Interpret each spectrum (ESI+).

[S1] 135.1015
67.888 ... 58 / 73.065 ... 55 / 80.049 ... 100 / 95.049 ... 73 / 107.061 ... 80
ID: Ion formula C6H15O3+; adduct and structure open. Some main peaks are unassigned, so the spectrum may be mixed. It comes off at 11.5 min. Collision energy 57.

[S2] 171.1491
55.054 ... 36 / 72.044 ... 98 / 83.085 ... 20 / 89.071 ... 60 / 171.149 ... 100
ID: C9H19N2O+; most likely C9H18N2O as [M+H]+. No structure assigned. It comes off at 11.5 min. Collision energy 57.
Possible structures for C9H18N2O [M+H]+ (probability): 28% 3-Cyclohexyl-1,1-dimethylurea, CN(C)C(=O)NC1CCCCC1; 72% not listed

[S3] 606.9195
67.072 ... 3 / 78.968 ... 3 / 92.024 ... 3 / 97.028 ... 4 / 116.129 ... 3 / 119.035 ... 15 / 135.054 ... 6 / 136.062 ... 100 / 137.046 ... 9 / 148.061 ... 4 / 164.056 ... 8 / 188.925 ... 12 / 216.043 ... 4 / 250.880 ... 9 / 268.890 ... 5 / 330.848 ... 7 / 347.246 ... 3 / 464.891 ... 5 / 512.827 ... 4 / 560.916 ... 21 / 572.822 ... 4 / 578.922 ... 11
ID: Low-mass fragments fit 164.056 C6H6N5O+, 137.046 C5H5N4O+, 136.062 C5H6N5+, 119.035 C5H3N4+. No formula scored well. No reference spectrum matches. It comes off at 11.6 min. Collision energy 57.

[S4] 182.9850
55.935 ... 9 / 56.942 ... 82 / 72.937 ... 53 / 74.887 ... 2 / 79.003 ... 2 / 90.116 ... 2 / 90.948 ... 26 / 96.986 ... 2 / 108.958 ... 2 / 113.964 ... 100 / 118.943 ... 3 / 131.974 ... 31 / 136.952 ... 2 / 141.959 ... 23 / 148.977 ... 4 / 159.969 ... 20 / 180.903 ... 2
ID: Likely inorganic or metal-containing ion. It comes off at 11.6 min. Collision energy 57.

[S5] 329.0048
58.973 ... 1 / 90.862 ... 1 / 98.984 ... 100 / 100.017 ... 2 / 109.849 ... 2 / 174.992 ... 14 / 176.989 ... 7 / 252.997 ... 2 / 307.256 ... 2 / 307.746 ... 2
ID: Best ion formula, uncertain: C9H19Cl3O4P+. What was isolated is the M+2 isotope of that ion. It comes off at 11.6 min. Collision energy 57.

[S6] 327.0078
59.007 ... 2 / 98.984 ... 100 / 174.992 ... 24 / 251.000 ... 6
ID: Best ion formula, uncertain: C9H19Cl3O4P+. It comes off at 11.6 min. Collision energy 57.
Possible structures for C9H18Cl3O4P [M+H]+ (probability): 39% Tris(2-chloropropyl) phosphate, CC(Cl)COP(=O)(OCC(C)Cl)OCC(C)Cl; 17% Tris(1-chloro-2-propyl)phosphate, CC(CCl)OP(=O)(OC(C)CCl)OC(C)CCl; 6% bis(1-chloropropan-2-yl) 2-chloropropyl phosphate, CC(Cl)COP(=O)(OC(C)CCl)OC(C)CCl; 4% 1-chloropropan-2-yl bis(2-chloropropyl) phosphate, CC(Cl)COP(=O)(OCC(C)Cl)OC(C)CCl; 4% Tris(3-chloropropyl) phosphate, O=P(OCCCCl)(OCCCCl)OCCCCl; 30% not listed

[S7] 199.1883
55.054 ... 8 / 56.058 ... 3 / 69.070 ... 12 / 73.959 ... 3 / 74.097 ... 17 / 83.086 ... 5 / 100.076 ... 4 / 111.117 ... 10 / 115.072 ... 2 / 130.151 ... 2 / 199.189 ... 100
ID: Tentatively Azacyclotridecan-2-one, O=C1CCCCCCCCCCCN1 (C12H23NO, [M+H]+). What was isolated is the M+1 isotope of that ion. It comes off at 11.6 min. Collision energy 57.

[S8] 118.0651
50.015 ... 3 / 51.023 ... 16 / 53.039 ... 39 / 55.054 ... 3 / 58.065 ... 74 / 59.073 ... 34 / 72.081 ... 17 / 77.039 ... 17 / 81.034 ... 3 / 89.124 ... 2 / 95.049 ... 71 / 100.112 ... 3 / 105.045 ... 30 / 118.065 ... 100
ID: Ion formula C8H8N+; adduct and structure open. It comes off at 11.6 min. Collision energy 57.

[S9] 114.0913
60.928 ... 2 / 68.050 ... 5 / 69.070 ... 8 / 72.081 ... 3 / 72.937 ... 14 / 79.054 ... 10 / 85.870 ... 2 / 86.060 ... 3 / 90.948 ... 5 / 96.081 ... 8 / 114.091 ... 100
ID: Precursor loses H2O to 96.081, H2O + NH3 to 79.054, CH3NO to 69.070, C2H6O to 68.050. Tentatively Caprolactam, OC1=NCCCCC1 (C6H11NO, [M+H]+). It comes off at 11.6 min. Collision energy 57.
Possible structures (probability): 66% Caprolactam, OC1=NCCCCC1 as [M+H]+; 4% Aminocaproic acid, NCCCCCC(=O)O as [M+H-H2O]+; 30% not listed

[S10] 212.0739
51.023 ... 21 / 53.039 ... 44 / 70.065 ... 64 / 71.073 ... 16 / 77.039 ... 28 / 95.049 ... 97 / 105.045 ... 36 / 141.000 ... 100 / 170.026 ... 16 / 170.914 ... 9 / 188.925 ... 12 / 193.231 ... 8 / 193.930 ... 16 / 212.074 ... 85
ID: Precursor loses C3H6 to 170.026. Fragments: 141.000 C6H5O2S+, 95.049 C6H7O+, 70.065 C4H8N+. [M+H]+ of C10H13NO2S, probably 1-(benzenesulfonyl)pyrrolidine, O=S(=O)(c1ccccc1)N1CCCC1. Likely class: Benzene and substituted derivatives. It comes off at 11.6 min. Collision energy 57.
Possible structures for C10H13NO2S [M+H]+ (probability): 77% 1-(benzenesulfonyl)pyrrolidine, O=S(=O)(c1ccccc1)N1CCCC1; 23% not listed

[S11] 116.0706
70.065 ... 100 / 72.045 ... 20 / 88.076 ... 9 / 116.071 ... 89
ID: Precursor loses CH2O2 to 70.065. Main product ions: 88.076 C4H10NO+, 72.045 C3H6NO+, 70.065 C4H8N+. C5H10NO2+; most likely C5H9NO2 as [M+H]+. No structure assigned. It comes off at 11.6 min. Collision energy 57.

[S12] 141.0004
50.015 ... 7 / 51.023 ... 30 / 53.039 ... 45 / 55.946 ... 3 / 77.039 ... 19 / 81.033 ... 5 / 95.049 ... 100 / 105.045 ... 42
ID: Ion formula C6H5O2S+; adduct and structure open. May be an in-source fragment. Some main peaks are unassigned, so the spectrum may be mixed. It comes off at 11.6 min. Collision energy 57.

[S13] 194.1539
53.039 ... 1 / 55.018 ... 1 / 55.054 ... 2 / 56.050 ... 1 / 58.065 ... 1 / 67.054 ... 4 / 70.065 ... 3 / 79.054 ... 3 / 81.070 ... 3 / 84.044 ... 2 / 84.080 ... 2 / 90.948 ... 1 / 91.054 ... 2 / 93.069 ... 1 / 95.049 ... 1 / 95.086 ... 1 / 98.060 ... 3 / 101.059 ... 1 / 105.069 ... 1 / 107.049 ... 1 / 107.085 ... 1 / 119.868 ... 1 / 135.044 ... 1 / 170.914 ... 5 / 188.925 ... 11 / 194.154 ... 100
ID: Ion formula C12H20NO+; adduct and structure open. It comes off at 11.6 min. Collision energy 57.

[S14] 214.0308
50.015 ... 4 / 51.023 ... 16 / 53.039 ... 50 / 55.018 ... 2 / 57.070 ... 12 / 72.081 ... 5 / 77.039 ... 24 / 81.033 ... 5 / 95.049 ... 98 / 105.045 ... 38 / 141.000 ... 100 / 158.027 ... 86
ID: No formula scored well. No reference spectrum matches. The spectrum may be mixed. It comes off at 11.6 min. Collision energy 57.

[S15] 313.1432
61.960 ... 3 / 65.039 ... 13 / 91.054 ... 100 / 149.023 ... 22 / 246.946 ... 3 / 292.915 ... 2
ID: Peaks explained: 149.023 C8H5O3+, 91.054 C7H7+, 65.039 C5H5+. Likely Benzyl butyl phthalate, CCCCOC(=O)c1ccccc1C(=O)OCc1ccccc1 or a close isomer (C19H20O4, [M+H]+). Likely class: Benzene and substituted derivatives. It comes off at 11.6 min. Collision energy 57.
Possible structures for C19H20O4 [M+H]+ (probability): 84% Benzyl butyl phthalate, CCCCOC(=O)c1ccccc1C(=O)OCc1ccccc1; 16% not listed

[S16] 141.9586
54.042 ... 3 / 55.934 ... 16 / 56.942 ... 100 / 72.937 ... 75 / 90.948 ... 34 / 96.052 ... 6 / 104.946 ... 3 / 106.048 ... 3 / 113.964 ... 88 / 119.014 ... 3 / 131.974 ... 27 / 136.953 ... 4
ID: Likely inorganic or metal-containing ion. It comes off at 11.6 min. Collision energy 57.

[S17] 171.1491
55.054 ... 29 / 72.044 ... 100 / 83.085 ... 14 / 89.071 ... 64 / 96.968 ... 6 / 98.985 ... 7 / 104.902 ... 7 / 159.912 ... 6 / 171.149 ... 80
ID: Main product ions: 89.071 C3H9N2O+, 72.044 C3H6NO+, 55.054 C4H7+. C9H19N2O+; most likely C9H18N2O as [M+H]+. No structure assigned. It comes off at 11.6 min. Collision energy 57.
Possible structures for C9H18N2O [M+H]+ (probability): 27% 3-Cyclohexyl-1,1-dimethylurea, CN(C)C(=O)NC1CCCCC1; 73% not listed

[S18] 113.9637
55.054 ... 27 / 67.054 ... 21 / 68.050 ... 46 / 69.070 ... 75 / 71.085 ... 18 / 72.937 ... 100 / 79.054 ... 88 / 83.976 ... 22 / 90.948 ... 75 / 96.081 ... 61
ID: Reads as iron adduct ion (FeC2H4NO+). The spectrum may be mixed. It comes off at 11.6 min. Collision energy 57.

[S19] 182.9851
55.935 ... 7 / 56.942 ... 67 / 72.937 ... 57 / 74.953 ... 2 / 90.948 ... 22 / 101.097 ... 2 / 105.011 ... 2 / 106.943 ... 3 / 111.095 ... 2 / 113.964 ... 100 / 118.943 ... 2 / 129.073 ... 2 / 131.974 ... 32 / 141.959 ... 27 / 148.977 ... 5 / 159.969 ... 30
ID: Likely inorganic or metal-containing ion. It comes off at 11.6 min. Collision energy 57.

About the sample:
Organism: Homo sapiens; Rickettsia parkeri
Acquired on: Thermo Q Exactive HF hybrid Orbitrap
Study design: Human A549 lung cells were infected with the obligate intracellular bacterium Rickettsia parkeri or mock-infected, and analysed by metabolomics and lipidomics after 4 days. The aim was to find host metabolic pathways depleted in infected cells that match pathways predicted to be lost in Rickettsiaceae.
Run details: material: A549 cells; treatment: Rickettsia parkeri infection; strain: A549; time: 4 days; genotype: Rickettsia parkeri & human
Study: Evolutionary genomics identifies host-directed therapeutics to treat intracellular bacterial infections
